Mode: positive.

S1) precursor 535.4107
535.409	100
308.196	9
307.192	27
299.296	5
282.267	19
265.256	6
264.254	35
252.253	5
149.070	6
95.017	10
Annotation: Unknown. Retention time: 10.6 min.

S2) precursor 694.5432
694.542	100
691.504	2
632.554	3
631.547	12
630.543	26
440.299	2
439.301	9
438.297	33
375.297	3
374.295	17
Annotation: Likely inorganic or metal-containing ion. A better scan would help confirm this. (p = 0.76). Retention time: 10.7 min.

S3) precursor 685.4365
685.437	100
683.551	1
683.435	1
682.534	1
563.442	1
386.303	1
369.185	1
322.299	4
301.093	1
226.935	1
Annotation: Tentative composition C42H63NaO4P+. This ion alone may not settle the call. Retention time: 11.0 min.

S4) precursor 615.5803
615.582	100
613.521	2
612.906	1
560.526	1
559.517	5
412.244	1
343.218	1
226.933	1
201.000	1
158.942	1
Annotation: Likely inorganic or metal-containing ion. A better scan would help confirm this. (p = 0.78). Retention time: 11.2 min.

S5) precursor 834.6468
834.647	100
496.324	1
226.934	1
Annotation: Tentative composition C47H89NNaO9+. This ion alone may not settle the call. Retention time: 11.2 min.

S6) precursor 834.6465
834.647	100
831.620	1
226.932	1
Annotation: Tentative composition C47H89NNaO9+. This ion alone may not settle the call. Retention time: 11.2 min.

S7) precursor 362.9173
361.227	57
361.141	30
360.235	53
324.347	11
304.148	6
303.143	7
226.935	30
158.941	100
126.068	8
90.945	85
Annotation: Likely inorganic or metal-containing ion. (p = 0.80). Retention time: 11.4 min.

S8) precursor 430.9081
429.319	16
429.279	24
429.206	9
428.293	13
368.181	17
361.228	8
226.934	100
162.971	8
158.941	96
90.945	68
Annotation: Likely inorganic or metal-containing ion. (p = 0.80). Retention time: 11.7 min.

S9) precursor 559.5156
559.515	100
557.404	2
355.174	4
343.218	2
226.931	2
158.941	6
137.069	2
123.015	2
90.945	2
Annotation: Likely inorganic or metal-containing ion. A better scan would help confirm this. (p = 0.78). Retention time: 11.8 min.

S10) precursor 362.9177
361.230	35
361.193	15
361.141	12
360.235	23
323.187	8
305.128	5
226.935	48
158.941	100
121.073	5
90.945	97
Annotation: Likely inorganic or metal-containing ion. (p = 0.80). Retention time: 12.1 min.

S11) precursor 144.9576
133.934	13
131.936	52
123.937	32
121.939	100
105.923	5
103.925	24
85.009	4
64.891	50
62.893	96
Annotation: Likely inorganic or metal-containing ion. (p = 0.80). Retention time: 12.2 min.

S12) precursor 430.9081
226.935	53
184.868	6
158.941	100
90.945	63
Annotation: Likely inorganic or metal-containing ion. (p = 0.80). Retention time: 12.2 min.

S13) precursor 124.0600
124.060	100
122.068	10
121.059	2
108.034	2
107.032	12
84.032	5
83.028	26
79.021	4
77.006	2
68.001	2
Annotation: Tentative composition C2H7N5Na+. The call may need more than this one scan. Retention time: 12.2 min.

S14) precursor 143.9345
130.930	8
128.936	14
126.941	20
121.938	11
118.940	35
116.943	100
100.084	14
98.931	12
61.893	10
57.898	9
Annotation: Likely inorganic or metal-containing ion. (p = 0.80). Retention time: 12.3 min.

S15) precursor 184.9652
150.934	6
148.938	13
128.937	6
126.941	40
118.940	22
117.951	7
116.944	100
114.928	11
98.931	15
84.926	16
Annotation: Likely inorganic or metal-containing ion. (p = 0.80). Retention time: 12.3 min.

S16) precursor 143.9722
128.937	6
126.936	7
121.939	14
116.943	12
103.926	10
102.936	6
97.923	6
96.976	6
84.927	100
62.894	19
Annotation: Likely inorganic or metal-containing ion. (p = 0.80). Retention time: 12.3 min.

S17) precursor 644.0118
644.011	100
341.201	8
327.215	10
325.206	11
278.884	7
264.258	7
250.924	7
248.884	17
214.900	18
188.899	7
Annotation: Likely inorganic or metal-containing ion. (p = 0.65). Retention time: 12.4 min.

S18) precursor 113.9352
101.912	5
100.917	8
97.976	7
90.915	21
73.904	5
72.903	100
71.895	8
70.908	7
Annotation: Likely inorganic or metal-containing ion. (p = 0.80). Retention time: 12.5 min.

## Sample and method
Sample origin: Sarcophyton glaucum
Mass spectrometer: maXis
Extract: dichloromethane-methanol (1:1)
Strain: S. glaucum clade F
Latitude and longitude as deposited: 7.31 N, 134.52 E
Setting: KB Channel
Material: soft coral crude extract
Method: C18 reverse phase, ESI positive, maXis
Project: Sarcophyton coral samples from Palau
Keywords: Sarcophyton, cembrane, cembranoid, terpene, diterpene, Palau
